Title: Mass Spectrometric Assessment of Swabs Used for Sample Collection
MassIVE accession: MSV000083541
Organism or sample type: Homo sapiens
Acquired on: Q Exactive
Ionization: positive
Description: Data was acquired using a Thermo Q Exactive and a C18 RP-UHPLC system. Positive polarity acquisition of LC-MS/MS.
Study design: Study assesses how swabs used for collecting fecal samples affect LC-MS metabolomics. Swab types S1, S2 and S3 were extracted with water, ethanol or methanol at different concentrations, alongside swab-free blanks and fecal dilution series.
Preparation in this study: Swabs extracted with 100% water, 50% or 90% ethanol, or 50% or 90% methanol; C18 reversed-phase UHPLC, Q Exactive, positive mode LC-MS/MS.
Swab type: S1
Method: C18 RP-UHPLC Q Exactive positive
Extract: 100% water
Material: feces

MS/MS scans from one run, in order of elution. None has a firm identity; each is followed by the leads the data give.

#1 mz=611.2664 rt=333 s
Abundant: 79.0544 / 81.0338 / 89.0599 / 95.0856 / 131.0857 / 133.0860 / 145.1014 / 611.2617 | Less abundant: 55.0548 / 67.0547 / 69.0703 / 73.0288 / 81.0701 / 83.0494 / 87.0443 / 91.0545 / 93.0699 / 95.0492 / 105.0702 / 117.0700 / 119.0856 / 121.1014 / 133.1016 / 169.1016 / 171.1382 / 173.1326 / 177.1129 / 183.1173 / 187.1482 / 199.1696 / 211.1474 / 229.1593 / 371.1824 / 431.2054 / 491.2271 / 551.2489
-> Tentative composition C28H44NaO13+. Estimated probability 0.65.
Peak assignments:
  m/z 55.0548 C4H7+
  m/z 67.0547 C5H7+
  m/z 69.0703 C5H9+
  m/z 73.0288 C3H5O2+
  m/z 79.0544 C6H7+
  m/z 81.0338 C5H5O+
  m/z 81.0701 C6H9+
  m/z 83.0494 C5H7O+
  m/z 87.0443 C4H7O2+
  m/z 89.0599 C4H9O2+
  m/z 91.0545 C7H7+
  m/z 93.0699 C7H9+
  m/z 95.0492 C6H7O+
  m/z 95.0856 C7H11+
  m/z 105.0702 C8H9+
  m/z 117.0700 C9H9+
  m/z 119.0856 C9H11+
  m/z 121.1014 C9H13+
  m/z 131.0857 C10H11+
  m/z 145.1014 C11H13+
  m/z 169.1016 C13H13+
  m/z 171.1382 C10H19O2+
  m/z 173.1326 C13H17+
  m/z 183.1173 C14H15+
  m/z 187.1482 C14H19+
  m/z 199.1696 C12H23O2+
  m/z 211.1474 C16H19+
  m/z 229.1593 C16H21O+
  m/z 371.1824 C20H28NaO5+
  m/z 431.2054 C22H32NaO7+
  m/z 611.2617 C28H44NaO13+ precursor

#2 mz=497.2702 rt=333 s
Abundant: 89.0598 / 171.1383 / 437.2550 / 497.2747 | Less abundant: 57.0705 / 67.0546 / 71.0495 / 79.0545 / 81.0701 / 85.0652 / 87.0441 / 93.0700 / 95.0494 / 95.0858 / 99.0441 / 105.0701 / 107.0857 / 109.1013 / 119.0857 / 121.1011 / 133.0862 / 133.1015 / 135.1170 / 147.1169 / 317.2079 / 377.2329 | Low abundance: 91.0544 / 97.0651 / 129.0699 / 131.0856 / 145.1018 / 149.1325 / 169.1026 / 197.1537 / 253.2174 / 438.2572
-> Neutral losses: C6H12O6 to 317.2079. Fragments with one fitting formula: 171.1383 C10H19O2+, 149.1325 C11H17+, 147.1169 C11H15+, 145.1018 C11H13+, 135.1170 C10H15+, 131.0856 C10H11+, 129.0699 C10H9+, 121.1011 C9H13+, 119.0857 C9H11+, 109.1013 C8H13+, 107.0857 C8H11+, 105.0701 C8H9+, 99.0441 C5H7O2+, 97.0651 C6H9O+, 95.0858 C7H11+, 95.0494 C6H7O+, 93.0700 C7H9+, 91.0544 C7H7+, 89.0598 C4H9O2+, 87.0441 C4H7O2+, 85.0652 C5H9O+, 81.0701 C6H9+, 79.0545 C6H7+, 71.0495 C4H7O+, 67.0546 C5H7+, 57.0705 C4H9+. Possible markers: 89.0598 (polyethylene glycol unit).

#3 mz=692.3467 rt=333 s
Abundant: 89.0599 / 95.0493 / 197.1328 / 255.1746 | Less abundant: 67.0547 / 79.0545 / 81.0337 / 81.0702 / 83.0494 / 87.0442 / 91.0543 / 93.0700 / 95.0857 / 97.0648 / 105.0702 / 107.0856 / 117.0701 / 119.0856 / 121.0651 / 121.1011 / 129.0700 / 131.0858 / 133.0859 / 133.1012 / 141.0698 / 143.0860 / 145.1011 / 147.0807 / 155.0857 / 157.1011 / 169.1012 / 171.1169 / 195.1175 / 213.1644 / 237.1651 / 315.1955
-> Ranked ion formulas (unconfirmed): C30H55NNaO15+ (score 0.33, explains 100%). Fragments with one fitting formula: 171.1169 C13H15+, 169.1012 C13H13+, 157.1011 C12H13+, 155.0857 C12H11+, 145.1011 C11H13+, 143.0860 C11H11+, 141.0698 C11H9+, 131.0858 C10H11+, 129.0700 C10H9+, 121.1011 C9H13+, 121.0651 C8H9O+, 119.0856 C9H11+, 117.0701 C9H9+, 107.0856 C8H11+, 105.0702 C8H9+, 97.0648 C6H9O+, 95.0857 C7H11+, 95.0493 C6H7O+, 93.0700 C7H9+, 91.0543 C7H7+, 89.0599 C4H9O2+, 87.0442 C4H7O2+, 83.0494 C5H7O+, 81.0702 C6H9+, 81.0337 C5H5O+, 79.0545 C6H7+, 67.0547 C5H7+. Possible markers: 91.0543 (benzyl or tropylium), 89.0599 (polyethylene glycol unit).

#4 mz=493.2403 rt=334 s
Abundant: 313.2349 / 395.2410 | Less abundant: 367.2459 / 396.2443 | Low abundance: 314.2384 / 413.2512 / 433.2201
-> Ion C24H38NaO9+, likely [M+Na]+ of C24H38O9; structure open. A better scan would help confirm this. Estimated probability 0.78.
Peak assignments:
  m/z 313.2349 C16H34NaO4+
  m/z 395.2410 C20H36NaO6+

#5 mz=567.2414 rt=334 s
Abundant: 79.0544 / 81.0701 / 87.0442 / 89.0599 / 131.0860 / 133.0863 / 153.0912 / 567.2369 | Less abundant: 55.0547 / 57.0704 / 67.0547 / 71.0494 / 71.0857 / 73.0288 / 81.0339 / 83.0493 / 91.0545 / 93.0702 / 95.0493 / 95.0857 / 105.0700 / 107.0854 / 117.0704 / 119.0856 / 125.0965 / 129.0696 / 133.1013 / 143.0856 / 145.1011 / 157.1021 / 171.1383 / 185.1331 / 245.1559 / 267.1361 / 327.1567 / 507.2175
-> Ranked ion formulas (unconfirmed): C26H40NaO12+ (score 0.28, explains 97%). Fragments with one fitting formula: 171.1383 C10H19O2+, 145.1011 C11H13+, 143.0856 C11H11+, 131.0860 C10H11+, 129.0696 C10H9+, 125.0965 C8H13O+, 119.0856 C9H11+, 117.0704 C9H9+, 107.0854 C8H11+, 105.0700 C8H9+, 95.0857 C7H11+, 95.0493 C6H7O+, 93.0702 C7H9+, 91.0545 C7H7+, 89.0599 C4H9O2+, 87.0442 C4H7O2+, 83.0493 C5H7O+, 81.0701 C6H9+, 81.0339 C5H5O+, 79.0544 C6H7+, 73.0288 C3H5O2+, 71.0857 C5H11+, 71.0494 C4H7O+, 67.0547 C5H7+, 57.0704 C4H9+, 55.0547 C4H7+. Possible markers: 89.0599 (polyethylene glycol unit).

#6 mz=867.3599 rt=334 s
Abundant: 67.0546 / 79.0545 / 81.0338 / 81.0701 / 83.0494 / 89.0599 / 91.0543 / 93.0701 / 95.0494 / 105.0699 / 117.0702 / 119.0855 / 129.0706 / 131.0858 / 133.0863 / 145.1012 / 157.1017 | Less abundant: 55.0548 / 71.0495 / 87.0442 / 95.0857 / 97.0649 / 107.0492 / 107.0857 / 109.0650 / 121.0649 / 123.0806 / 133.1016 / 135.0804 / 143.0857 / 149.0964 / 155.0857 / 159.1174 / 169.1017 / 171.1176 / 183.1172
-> Fragments with one fitting formula: 171.1176 C13H15+, 169.1017 C13H13+, 159.1174 C12H15+, 157.1017 C12H13+, 155.0857 C12H11+, 149.0964 C10H13O+, 145.1012 C11H13+, 143.0857 C11H11+, 135.0804 C9H11O+, 131.0858 C10H11+, 129.0706 C10H9+, 123.0806 C8H11O+, 121.0649 C8H9O+, 119.0855 C9H11+, 117.0702 C9H9+, 109.0650 C7H9O+, 107.0857 C8H11+, 107.0492 C7H7O+, 105.0699 C8H9+, 97.0649 C6H9O+, 95.0857 C7H11+, 95.0494 C6H7O+, 93.0701 C7H9+, 91.0543 C7H7+, 89.0599 C4H9O2+, 87.0442 C4H7O2+, 83.0494 C5H7O+, 81.0701 C6H9+, 81.0338 C5H5O+, 79.0545 C6H7+, 71.0495 C4H7O+, 67.0546 C5H7+, 55.0548 C4H7+. Possible markers: 91.0543 (benzyl or tropylium), 89.0599 (polyethylene glycol unit).

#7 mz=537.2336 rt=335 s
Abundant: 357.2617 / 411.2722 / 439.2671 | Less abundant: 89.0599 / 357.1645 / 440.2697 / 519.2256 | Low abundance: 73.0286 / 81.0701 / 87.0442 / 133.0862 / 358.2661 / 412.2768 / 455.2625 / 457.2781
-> Ion C22H42NaO11S+, likely [M+Na]+ of C22H42O11S; structure open. Likely class: Fatty Acyls. Estimated probability 0.75.
Possible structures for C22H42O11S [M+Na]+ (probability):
  CCCCCCCCCCOCCOCCOCCOCCOC(=O)CC(C(=O)O)S(=O)(=O)O (in silico) (0.10)
  CCCCCCCCCCOCCOCCOCCOCCOC(=O)C(CC(=O)O)S(=O)(=O)O (in silico) (0.06)
  O=C(CC(C(=O)O)S(=O)(=O)O)OCCCCCCCCCCCCOCCOCCOCCO (0.04)
  other (0.80)
Peak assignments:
  m/z 89.0599 C4H9O2+
  m/z 357.2617 C18H38NaO5+
  m/z 411.2722 C21H40NaO6+
  m/z 439.2671 C22H40NaO7+
  m/z 455.2625 C22H40NaO8+
  m/z 519.2256 C22H40NaO10S+

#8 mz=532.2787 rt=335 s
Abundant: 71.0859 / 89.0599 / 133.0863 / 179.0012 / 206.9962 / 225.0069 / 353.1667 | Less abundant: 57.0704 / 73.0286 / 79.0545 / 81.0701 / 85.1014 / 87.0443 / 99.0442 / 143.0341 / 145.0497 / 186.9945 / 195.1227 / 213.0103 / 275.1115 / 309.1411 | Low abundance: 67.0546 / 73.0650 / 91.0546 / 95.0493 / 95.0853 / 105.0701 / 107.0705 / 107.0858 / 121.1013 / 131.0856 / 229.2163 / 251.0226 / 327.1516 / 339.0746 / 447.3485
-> Tentative composition C22H46NO11S+. A better scan would help confirm this. Estimated probability 0.82.
Peak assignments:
  m/z 57.0704 C4H9+
  m/z 67.0546 C5H7+
  m/z 71.0859 C5H11+
  m/z 73.0286 C3H5O2+
  m/z 73.0650 C4H9O+
  m/z 79.0545 C6H7+
  m/z 81.0701 C6H9+
  m/z 85.1014 C6H13+
  m/z 87.0443 C4H7O2+
  m/z 89.0599 C4H9O2+
  m/z 91.0546 C7H7+
  m/z 95.0493 C6H7O+
  m/z 95.0853 C7H11+
  m/z 99.0442 C5H7O2+
  m/z 105.0701 C8H9+
  m/z 107.0705 C4H11O3+
  m/z 107.0858 C8H11+
  m/z 121.1013 C9H13+
  m/z 131.0856 C10H11+
  m/z 143.0341 C6H7O4+
  m/z 145.0497 C6H9O4+
  m/z 179.0012 C5H7O5S+
  m/z 186.9945 C6H5NO4S+•
  m/z 195.1227 C8H19O5+
  m/z 206.9962 C6H7O6S+
  m/z 225.0069 C6H9O7S+
  m/z 229.2163 C14H29O2+
  m/z 251.0226 C8H11O7S+

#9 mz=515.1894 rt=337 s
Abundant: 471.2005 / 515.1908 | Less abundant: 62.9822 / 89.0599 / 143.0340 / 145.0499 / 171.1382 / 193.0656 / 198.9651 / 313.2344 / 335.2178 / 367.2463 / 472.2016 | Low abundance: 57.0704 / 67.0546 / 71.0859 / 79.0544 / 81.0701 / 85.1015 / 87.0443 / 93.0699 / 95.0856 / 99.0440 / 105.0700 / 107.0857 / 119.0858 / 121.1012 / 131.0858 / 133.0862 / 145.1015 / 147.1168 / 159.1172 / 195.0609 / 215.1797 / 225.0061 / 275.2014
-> Neutral losses: CO2 to 471.2005. Fragments with one fitting formula: 171.1382 C10H19O2+, 145.1015 C11H13+, 145.0499 C6H9O4+, 143.0340 C6H7O4+, 119.0858 C9H11+, 93.0699 C7H9+, 89.0599 C4H9O2+, 87.0443 C4H7O2+, 71.0859 C5H11+, 57.0704 C4H9+. Possible markers: 89.0599 (polyethylene glycol unit).

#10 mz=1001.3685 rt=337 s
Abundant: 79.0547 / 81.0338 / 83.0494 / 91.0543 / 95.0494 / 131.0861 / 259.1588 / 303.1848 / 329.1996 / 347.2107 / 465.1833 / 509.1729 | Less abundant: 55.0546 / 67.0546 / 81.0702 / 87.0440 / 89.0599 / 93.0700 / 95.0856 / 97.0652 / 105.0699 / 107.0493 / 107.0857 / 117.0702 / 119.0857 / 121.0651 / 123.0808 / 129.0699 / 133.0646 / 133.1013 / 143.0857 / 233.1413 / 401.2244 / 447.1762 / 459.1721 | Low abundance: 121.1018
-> Fragments with one fitting formula: 143.0857 C11H11+, 131.0861 C10H11+, 129.0699 C10H9+, 123.0808 C8H11O+, 121.1018 C9H13+, 121.0651 C8H9O+, 119.0857 C9H11+, 117.0702 C9H9+, 107.0857 C8H11+, 107.0493 C7H7O+, 105.0699 C8H9+, 97.0652 C6H9O+, 95.0856 C7H11+, 95.0494 C6H7O+, 93.0700 C7H9+, 91.0543 C7H7+, 89.0599 C4H9O2+, 87.0440 C4H7O2+, 83.0494 C5H7O+, 81.0702 C6H9+, 81.0338 C5H5O+, 79.0547 C6H7+, 67.0546 C5H7+, 55.0546 C4H7+. Possible markers: 91.0543 (benzyl or tropylium), 89.0599 (polyethylene glycol unit).

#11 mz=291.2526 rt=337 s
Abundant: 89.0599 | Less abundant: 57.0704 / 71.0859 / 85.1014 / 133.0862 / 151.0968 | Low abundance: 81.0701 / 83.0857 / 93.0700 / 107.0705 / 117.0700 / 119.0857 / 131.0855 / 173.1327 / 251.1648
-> Tentatively 2-[2-(2-decoxyethoxy)ethoxy]ethanol, CCCCCCCCCCOCCOCCOCCO or a related isomer (C16H34O4, [M+H]+). Likely class: Organooxygen compounds. Estimated probability 0.52.
Possible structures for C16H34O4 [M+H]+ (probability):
  2-[2-(2-decoxyethoxy)ethoxy]ethanol, CCCCCCCCCCOCCOCCOCCO (0.32)
  2-[2-(2-decan-2-yloxyethoxy)ethoxy]ethanol, CCCCCCCCC(C)OCCOCCOCCO (0.04)
  other (0.64)
Peak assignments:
  m/z 57.0704 C4H9+
  m/z 71.0859 C5H11+
  m/z 85.1014 C6H13+
  m/z 107.0705 C4H11O3+
  m/z 151.0968 C6H15O4+

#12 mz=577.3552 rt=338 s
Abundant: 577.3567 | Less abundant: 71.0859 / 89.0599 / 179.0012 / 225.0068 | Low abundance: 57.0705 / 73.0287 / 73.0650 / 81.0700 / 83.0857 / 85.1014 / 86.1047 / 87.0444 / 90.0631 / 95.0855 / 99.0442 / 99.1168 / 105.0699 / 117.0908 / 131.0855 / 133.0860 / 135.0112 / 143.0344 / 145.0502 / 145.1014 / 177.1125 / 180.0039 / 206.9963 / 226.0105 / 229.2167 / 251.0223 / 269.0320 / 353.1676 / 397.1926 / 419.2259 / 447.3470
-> Ion C27H54NaO11+, likely [M+Na]+ of C27H54O11; structure open. Another ion of the same compound would help confirm this. Estimated probability 0.70.
Peak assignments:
  m/z 57.0705 C4H9+
  m/z 71.0859 C5H11+
  m/z 73.0287 C3H5O2+
  m/z 73.0650 C4H9O+
  m/z 81.0700 C6H9+
  m/z 83.0857 C6H11+
  m/z 85.1014 C6H13+
  m/z 87.0444 C4H7O2+
  m/z 89.0599 C4H9O2+
  m/z 95.0855 C7H11+
  m/z 99.0442 C5H7O2+
  m/z 99.1168 C7H15+
  m/z 105.0699 C8H9+
  m/z 117.0908 C6H13O2+
  m/z 131.0855 C10H11+
  m/z 143.0344 C6H7O4+
  m/z 145.0502 C6H9O4+
  m/z 145.1014 C11H13+
  m/z 229.2167 C14H29O2+
  m/z 419.2259 C18H36NaO9+
  m/z 577.3567 C27H54NaO11+ precursor

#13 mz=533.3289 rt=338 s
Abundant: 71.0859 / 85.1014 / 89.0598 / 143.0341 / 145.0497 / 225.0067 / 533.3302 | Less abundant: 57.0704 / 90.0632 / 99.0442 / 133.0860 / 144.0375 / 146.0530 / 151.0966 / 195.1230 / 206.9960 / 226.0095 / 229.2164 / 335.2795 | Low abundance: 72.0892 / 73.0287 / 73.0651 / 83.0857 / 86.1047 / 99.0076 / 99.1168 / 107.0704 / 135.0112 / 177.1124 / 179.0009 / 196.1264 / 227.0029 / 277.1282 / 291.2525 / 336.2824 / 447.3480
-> Fragments with one fitting formula: 151.0966 C6H15O4+, 145.0497 C6H9O4+, 143.0341 C6H7O4+, 107.0704 C4H11O3+, 99.0442 C5H7O2+, 89.0598 C4H9O2+, 85.1014 C6H13+, 73.0651 C4H9O+, 71.0859 C5H11+, 57.0704 C4H9+. Possible markers: 89.0598 (polyethylene glycol unit).

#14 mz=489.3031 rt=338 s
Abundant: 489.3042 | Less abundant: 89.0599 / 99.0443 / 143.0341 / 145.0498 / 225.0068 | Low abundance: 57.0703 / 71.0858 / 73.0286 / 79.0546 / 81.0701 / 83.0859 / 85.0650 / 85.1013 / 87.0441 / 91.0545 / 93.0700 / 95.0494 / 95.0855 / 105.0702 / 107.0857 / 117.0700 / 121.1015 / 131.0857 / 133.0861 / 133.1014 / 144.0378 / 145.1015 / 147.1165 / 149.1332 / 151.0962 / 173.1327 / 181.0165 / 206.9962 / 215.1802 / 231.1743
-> Fragments with one fitting formula: 173.1327 C13H17+, 149.1332 C11H17+, 147.1165 C11H15+, 145.1015 C11H13+, 145.0498 C6H9O4+, 143.0341 C6H7O4+, 131.0857 C10H11+, 121.1015 C9H13+, 117.0700 C9H9+, 107.0857 C8H11+, 105.0702 C8H9+, 99.0443 C5H7O2+, 95.0855 C7H11+, 95.0494 C6H7O+, 93.0700 C7H9+, 91.0545 C7H7+, 89.0599 C4H9O2+, 87.0441 C4H7O2+, 85.1013 C6H13+, 85.0650 C5H9O+, 83.0859 C6H11+, 81.0701 C6H9+, 79.0546 C6H7+, 73.0286 C3H5O2+, 71.0858 C5H11+, 57.0703 C4H9+. Possible markers: 91.0545 (benzyl or tropylium), 89.0599 (polyethylene glycol unit).

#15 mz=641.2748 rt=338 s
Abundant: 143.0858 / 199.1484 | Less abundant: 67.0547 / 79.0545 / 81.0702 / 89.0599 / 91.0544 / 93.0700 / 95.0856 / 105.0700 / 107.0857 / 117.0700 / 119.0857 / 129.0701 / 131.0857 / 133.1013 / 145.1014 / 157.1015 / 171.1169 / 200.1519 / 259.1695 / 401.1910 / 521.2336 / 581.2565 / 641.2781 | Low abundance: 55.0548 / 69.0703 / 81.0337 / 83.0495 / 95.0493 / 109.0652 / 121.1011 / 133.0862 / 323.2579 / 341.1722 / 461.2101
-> Ranked ion formulas (unconfirmed): C38H41O9+ (score 0.64, explains 95%); C26H45N2O16+ (score 0.25, explains 100%). If right, neutral C38H40O9, [M+H]+. Under C38H41O9+: fragment formulas: 521.2336 C34H33O5+, 461.2101 C32H29O3+, 401.1910 C30H25O+, 259.1695 C17H23O2+, 199.1484 C15H19+, 171.1169 C13H15+, 157.1015 C12H13+, 145.1014 C11H13+, 143.0858 C11H11+, 131.0857 C10H11+, 129.0701 C10H9+, 121.1011 C9H13+, 119.0857 C9H11+, 117.0700 C9H9+, 109.0652 C7H9O+, 107.0857 C8H11+, 105.0700 C8H9+, 95.0856 C7H11+, 95.0493 C6H7O+, 93.0700 C7H9+, 91.0544 C7H7+, 83.0495 C5H7O+, 81.0702 C6H9+, 81.0337 C5H5O+, 79.0545 C6H7+, 69.0703 C5H9+, 67.0547 C5H7+, 55.0548 C4H7+.

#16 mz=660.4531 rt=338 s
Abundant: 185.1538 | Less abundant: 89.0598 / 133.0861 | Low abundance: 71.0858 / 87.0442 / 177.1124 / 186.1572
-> [M+NH4]+ of C31H62O13, probably CCCCCCCCC(=O)OCCOCCOCCOCCOCCOCCOCCOCCOCCOCCOCCO. Likely class: Fatty Acyls. Estimated probability 0.72.
Possible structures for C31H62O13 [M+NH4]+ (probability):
  CCCCCCCCC(=O)OCCOCCOCCOCCOCCOCCOCCOCCOCCOCCOCCO (0.72)
  other (0.28)
Peak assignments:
  m/z 89.0598 C4H9O2+
  m/z 185.1538 C11H21O2+
